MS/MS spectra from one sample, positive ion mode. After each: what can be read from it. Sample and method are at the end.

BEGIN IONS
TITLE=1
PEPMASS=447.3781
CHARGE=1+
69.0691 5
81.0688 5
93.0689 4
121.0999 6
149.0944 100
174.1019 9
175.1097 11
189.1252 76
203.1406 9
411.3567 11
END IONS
Losses from the precursor: 2 H2O to 411.3567. Fragments with one fitting formula: 174.1019 C10H12N3+, 69.0691 C5H9+. No confident formula. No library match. Elutes at 430 s.

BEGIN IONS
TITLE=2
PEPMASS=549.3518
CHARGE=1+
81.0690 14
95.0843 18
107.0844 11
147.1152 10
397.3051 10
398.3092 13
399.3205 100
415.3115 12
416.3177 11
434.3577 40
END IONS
Fragments with one fitting formula: 81.0690 C6H9+. No confident formula. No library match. Elutes at 437 s.

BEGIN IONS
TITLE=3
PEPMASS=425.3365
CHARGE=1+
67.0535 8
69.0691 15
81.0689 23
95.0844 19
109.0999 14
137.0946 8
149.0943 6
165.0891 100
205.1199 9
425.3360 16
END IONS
Fragments with one fitting formula: 69.0691 C5H9+, 67.0535 C5H7+. No confident formula. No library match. Elutes at 442 s.

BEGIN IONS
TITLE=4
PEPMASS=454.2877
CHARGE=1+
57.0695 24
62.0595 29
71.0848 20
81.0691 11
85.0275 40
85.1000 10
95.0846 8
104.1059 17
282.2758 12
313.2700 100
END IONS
Fragments with one fitting formula: 81.0691 C6H9+, 71.0848 C5H11+, 62.0595 C2H8NO+, 57.0695 C4H9+. No confident formula. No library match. Elutes at 448 s.

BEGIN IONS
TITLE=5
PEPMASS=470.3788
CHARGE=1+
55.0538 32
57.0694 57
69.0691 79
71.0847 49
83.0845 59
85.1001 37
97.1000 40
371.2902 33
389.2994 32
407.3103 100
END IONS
Fragments with one fitting formula: 71.0847 C5H11+, 69.0691 C5H9+, 57.0694 C4H9+, 55.0538 C4H7+. No confident formula. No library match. Elutes at 449 s.

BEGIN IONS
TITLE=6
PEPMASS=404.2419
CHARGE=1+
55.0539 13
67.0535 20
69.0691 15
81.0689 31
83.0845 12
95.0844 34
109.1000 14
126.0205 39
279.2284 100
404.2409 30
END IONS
Fragments with one fitting formula: 69.0691 C5H9+, 67.0535 C5H7+, 55.0539 C4H7+. No confident formula. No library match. Elutes at 449 s.

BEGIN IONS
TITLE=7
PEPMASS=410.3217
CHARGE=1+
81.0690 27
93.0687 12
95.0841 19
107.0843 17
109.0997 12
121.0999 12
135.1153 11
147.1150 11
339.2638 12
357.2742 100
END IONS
Fragments with one fitting formula: 81.0690 C6H9+. No confident formula. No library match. Elutes at 453 s.

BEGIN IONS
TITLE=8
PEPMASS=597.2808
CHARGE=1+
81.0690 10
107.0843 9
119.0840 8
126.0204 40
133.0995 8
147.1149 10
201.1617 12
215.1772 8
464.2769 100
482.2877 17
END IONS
Fragments with one fitting formula: 81.0690 C6H9+. No confident formula. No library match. Elutes at 453 s.

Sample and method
Organism: Mus musculus
Instrument: Q Exactive
Study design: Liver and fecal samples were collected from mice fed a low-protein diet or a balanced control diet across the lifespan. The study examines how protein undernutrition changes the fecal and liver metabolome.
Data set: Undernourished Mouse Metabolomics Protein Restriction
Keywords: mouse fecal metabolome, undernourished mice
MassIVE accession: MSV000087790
